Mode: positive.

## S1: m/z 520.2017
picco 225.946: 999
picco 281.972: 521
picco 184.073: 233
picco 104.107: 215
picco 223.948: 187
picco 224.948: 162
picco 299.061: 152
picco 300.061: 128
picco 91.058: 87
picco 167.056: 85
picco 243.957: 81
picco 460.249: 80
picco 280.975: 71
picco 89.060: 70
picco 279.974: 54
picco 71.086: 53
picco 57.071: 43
Small ions: 104.107 C5H14NO+, 89.060 C4H9O2+, 71.086 C5H11+. Possible markers: 104.107 (choline). Formula: undetermined. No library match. RT = 25.3 min

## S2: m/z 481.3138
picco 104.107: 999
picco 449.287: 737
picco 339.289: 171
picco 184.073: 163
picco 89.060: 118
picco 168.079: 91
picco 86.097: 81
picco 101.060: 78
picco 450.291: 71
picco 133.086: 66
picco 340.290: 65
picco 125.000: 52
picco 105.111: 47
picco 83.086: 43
Ion formula probably C25H46NaO7+. This spectrum alone may not be enough to confirm it. RT = 25.5 min.
Fragment ions: 449.287 C24H42NaO6+ (loss of CH4O); 184.073 C9H12O4+•; 101.060 C5H9O2+; 83.086 C6H11+

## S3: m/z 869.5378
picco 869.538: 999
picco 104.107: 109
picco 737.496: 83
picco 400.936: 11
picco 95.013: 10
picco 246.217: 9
Neutral losses: C5H8O4 to 737.496. Small ions: 104.107 C5H14NO+, 95.013 C5H3O2+. Possible markers: 104.107 (choline). Formula: undetermined. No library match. RT = 25.6 min

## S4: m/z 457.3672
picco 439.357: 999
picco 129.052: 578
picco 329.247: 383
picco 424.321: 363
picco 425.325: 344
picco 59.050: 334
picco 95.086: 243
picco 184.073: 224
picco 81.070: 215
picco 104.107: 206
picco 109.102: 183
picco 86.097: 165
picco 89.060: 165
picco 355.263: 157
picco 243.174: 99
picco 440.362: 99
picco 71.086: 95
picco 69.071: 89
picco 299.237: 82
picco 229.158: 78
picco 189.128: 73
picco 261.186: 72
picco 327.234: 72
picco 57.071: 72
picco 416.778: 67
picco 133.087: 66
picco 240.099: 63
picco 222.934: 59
Neutral losses: H2O to 439.357. Small ions: 133.087 C6H13O3+, 109.102 C8H13+, 104.107 C5H14NO+, 95.086 C7H11+, 89.060 C4H9O2+, 86.097 C5H12N+, 81.070 C6H9+, 71.086 C5H11+, 69.071 C5H9+, 59.050 C3H7O+, 57.071 C4H9+. Possible markers: 104.107 (choline), 89.060 (polyethylene glycol unit). Formula: undetermined. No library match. RT = 25.7 min

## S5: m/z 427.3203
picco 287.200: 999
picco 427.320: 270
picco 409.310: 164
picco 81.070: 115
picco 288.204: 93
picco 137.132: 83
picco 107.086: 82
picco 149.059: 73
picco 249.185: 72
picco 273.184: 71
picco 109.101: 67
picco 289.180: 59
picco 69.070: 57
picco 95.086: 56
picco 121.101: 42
Ion formula C28H43O3+; adduct and structure open. RT = 25.7 min

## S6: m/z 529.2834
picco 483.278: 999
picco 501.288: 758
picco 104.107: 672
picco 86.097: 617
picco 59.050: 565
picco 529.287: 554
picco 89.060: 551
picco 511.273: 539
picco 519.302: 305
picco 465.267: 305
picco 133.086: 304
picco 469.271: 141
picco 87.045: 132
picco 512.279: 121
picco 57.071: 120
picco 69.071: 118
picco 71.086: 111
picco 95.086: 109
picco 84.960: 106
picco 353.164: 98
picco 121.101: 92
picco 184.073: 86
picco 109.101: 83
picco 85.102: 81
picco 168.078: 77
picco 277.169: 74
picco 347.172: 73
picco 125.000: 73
Neutral losses: H2O to 511.273. Small ions: 133.086 C6H13O3+, 121.101 C9H13+, 109.101 C8H13+, 104.107 C5H14NO+, 95.086 C7H11+, 89.060 C4H9O2+, 87.045 C4H7O2+, 86.097 C5H12N+, 85.102 C6H13+, 71.086 C5H11+, 69.071 C5H9+, 59.050 C3H7O+, 57.071 C4H9+. Possible markers: 133.086 (polyethylene glycol unit), 104.107 (choline), 89.060 (polyethylene glycol unit). Formula: undetermined. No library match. RT = 25.8 min

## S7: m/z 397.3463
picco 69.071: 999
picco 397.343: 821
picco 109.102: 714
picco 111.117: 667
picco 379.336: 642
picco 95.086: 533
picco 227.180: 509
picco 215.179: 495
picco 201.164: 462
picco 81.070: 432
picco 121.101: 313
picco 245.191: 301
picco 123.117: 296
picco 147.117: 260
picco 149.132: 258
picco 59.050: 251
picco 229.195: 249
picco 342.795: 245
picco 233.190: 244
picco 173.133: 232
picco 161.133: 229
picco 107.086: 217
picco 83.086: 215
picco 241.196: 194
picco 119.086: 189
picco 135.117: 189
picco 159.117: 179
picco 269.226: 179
Candidate ion formulas, none certain: C28H45O+ 0.96. Assuming C28H45O+: assigned ions: 379.336 C28H43+, 269.226 C20H29+, 245.191 C17H25O+, 241.196 C18H25+, 229.195 C17H25+, 227.180 C17H23+, 201.164 C15H21+, 173.133 C13H17+, 161.133 C12H17+, 159.117 C12H15+, 149.132 C11H17+, 147.117 C11H15+, 135.117 C10H15+, 123.117 C9H15+, 121.101 C9H13+, 119.086 C9H11+, 111.117 C8H15+, 109.102 C8H13+, 107.086 C8H11+, 95.086 C7H11+, 83.086 C6H11+, 81.070 C6H9+, 69.071 C5H9+, 59.050 C3H7O+. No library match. RT = 25.9 min

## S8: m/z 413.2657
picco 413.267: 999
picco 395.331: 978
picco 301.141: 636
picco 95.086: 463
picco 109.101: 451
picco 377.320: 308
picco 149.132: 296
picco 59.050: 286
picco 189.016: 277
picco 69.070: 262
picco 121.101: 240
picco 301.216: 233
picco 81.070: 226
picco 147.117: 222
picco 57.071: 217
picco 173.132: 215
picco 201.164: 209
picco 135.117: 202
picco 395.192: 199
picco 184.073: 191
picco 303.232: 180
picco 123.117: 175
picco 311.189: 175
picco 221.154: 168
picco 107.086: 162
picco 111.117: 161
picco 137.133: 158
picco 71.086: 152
Ion formula probably C24H38NaO4+. RT = 25.9 min.
Fragment ions: 413.267 precursor; 303.232 C20H31O2+ (loss of C4H7NaO2); 301.216 C20H29O2+ (loss of C4H9NaO2); 301.141 C16H22NaO4+ (loss of C8H16); 221.154 C14H21O2+ (loss of C10H17NaO2); 201.164 C15H21+; 189.016 C8H6NaO4+; 184.073 C9H12O4+•; 173.132 C13H17+; 149.132 C11H17+; 147.117 C11H15+; 137.133 C10H17+; 135.117 C10H15+; 123.117 C9H15+; 121.101 C9H13+; 111.117 C8H15+; 109.101 C8H13+; 107.086 C8H11+; 95.086 C7H11+; 81.070 C6H9+; 71.086 C5H11+; 69.070 C5H9+; 59.050 C3H7O+; 57.071 C4H9+

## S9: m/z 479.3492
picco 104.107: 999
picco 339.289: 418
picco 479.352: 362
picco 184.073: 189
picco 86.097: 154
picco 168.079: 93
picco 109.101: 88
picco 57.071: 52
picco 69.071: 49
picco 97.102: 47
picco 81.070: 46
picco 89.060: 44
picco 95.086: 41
Small ions: 109.101 C8H13+, 104.107 C5H14NO+, 86.097 C5H12N+. Possible markers: 104.107 (choline). Formula: undetermined. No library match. RT = 26.0 min

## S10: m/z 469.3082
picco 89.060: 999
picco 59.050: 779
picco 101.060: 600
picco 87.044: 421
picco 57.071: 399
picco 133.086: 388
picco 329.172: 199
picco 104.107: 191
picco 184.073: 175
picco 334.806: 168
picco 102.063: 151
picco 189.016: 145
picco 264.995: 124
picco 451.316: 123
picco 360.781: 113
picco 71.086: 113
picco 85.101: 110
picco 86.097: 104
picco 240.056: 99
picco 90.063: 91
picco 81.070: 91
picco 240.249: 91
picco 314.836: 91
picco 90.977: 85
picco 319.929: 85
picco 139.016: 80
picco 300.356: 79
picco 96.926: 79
Small ions: 104.107 C5H14NO+, 101.060 C5H9O2+, 89.060 C4H9O2+, 87.044 C4H7O2+, 86.097 C5H12N+, 85.101 C6H13+, 81.070 C6H9+, 71.086 C5H11+, 59.050 C3H7O+, 57.071 C4H9+. Possible markers: 104.107 (choline), 89.060 (polyethylene glycol unit). Formula: undetermined. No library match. RT = 26.1 min

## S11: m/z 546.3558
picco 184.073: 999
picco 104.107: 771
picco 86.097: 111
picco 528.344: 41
Likely the lipid LPC 20:3 (C28H52NO7P, [M+H]+). RT = 26.3 min.
Fragment ions: 184.073 C5H15NO4P+; 104.107 C5H14NO+; 86.097 C5H12N+

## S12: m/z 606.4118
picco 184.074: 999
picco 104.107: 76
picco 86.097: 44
Likely the lipid PC 23:1 (C31H60NO8P, [M+H]+). RT = 26.4 min.
Fragment ions: 184.074 C5H15NO4P+; 104.107 C5H14NO+; 86.097 C5H12N+

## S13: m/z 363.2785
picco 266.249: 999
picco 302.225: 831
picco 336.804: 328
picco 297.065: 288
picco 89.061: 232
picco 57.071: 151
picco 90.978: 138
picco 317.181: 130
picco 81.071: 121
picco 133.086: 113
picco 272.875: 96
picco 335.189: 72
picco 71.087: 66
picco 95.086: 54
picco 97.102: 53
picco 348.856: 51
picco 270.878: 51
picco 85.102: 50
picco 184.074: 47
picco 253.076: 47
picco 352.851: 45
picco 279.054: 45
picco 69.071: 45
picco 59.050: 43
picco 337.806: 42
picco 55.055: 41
Small ions: 133.086 C6H13O3+, 97.102 C7H13+, 95.086 C7H11+, 81.071 C6H9+. Formula: undetermined. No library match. RT = 26.4 min

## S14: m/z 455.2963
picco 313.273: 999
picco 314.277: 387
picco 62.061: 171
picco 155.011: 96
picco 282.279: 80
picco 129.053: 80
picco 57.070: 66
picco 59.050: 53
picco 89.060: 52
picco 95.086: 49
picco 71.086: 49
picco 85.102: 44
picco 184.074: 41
Likely the lipid LPE 16:0 (C21H44NO7P, [M+H]+). What was isolated is the M+1 isotope of that ion. RT = 26.5 min

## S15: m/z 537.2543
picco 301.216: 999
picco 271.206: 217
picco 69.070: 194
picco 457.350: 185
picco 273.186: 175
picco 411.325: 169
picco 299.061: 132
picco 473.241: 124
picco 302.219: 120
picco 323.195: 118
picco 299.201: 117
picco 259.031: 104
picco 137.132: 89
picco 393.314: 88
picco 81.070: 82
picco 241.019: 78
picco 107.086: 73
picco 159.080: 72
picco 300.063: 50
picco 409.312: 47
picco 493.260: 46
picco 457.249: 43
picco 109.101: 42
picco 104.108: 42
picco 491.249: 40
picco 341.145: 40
Neutral losses: CH2O2 + H2O to 473.241. Small ions: 107.086 C8H11+, 81.070 C6H9+, 69.070 C5H9+. Formula: undetermined. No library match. RT = 26.5 min

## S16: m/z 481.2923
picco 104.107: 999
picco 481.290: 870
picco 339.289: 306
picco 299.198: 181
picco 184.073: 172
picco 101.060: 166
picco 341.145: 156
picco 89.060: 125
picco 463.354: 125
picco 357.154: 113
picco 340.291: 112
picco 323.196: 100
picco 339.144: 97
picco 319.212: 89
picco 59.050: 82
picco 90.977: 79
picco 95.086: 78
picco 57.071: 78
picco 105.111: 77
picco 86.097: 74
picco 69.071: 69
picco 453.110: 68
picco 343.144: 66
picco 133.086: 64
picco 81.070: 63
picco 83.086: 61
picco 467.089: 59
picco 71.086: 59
Small ions: 133.086 C6H13O3+, 104.107 C5H14NO+, 101.060 C5H9O2+, 95.086 C7H11+, 89.060 C4H9O2+, 86.097 C5H12N+, 83.086 C6H11+, 81.070 C6H9+, 71.086 C5H11+, 69.071 C5H9+, 59.050 C3H7O+, 57.071 C4H9+. Possible markers: 104.107 (choline). Formula: undetermined. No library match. RT = 26.6 min

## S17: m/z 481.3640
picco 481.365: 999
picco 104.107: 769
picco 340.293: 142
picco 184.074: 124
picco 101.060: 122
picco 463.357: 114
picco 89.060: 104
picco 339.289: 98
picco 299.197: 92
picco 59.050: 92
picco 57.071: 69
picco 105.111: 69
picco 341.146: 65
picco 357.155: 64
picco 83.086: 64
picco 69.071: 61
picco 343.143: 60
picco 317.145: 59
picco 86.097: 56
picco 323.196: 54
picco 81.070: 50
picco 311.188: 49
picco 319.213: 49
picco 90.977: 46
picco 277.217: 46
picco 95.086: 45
Small ions: 104.107 C5H14NO+, 101.060 C5H9O2+, 95.086 C7H11+, 89.060 C4H9O2+, 86.097 C5H12N+, 83.086 C6H11+, 81.070 C6H9+, 69.071 C5H9+, 59.050 C3H7O+, 57.071 C4H9+. Possible markers: 104.107 (choline). Candidate ion formulas, none certain: C27H49N2O5+ 0.47. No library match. RT = 26.7 min

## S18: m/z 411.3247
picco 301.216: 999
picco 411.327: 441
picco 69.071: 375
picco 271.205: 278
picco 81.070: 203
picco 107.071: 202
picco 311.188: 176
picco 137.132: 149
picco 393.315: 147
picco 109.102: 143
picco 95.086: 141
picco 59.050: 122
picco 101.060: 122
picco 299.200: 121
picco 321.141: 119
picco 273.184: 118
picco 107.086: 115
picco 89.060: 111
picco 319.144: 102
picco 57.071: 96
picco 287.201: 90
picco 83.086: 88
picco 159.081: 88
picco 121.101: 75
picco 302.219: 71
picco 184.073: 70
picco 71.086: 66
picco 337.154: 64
C28H43O2+; most likely C28H42O2 as [M+H]+. No structure assigned. RT = 26.7 min

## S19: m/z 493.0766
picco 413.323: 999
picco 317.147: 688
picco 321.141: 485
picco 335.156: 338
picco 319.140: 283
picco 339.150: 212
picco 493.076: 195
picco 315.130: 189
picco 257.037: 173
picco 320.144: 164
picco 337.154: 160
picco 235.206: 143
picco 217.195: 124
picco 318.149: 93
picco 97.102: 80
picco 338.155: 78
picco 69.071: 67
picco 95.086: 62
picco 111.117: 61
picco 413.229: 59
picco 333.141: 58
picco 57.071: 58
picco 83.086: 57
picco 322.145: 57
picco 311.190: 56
Small ions: 111.117 C8H15+, 97.102 C7H13+, 95.086 C7H11+, 83.086 C6H11+, 69.071 C5H9+, 57.071 C4H9+. Formula: undetermined. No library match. RT = 26.8 min

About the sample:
Organism or sample type: Bathymodiolus azoricus
Mass spectrometer: Q Exactive
Preparation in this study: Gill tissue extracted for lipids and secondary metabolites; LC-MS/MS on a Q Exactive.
Material: gill tissue
Data set: Bathymodiolus comp
Repository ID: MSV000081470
